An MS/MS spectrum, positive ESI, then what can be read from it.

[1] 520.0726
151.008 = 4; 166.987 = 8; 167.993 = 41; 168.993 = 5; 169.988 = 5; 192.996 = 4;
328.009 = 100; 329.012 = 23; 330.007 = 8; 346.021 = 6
Tentative formulas, best first: C14H24N3O14P2+ (score 0.24, explains 100%). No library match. tR 260 s.

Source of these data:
Source given for the study: food metagenome
Acquired on: maXis
Preparation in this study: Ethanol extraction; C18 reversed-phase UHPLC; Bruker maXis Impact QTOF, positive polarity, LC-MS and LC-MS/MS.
Material: food
Food: Tupiro
Extract: ethanol
Method: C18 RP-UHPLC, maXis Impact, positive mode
Setting: Amazon food
Title: UrbanizationGradient Foods
Tags: food, amazon
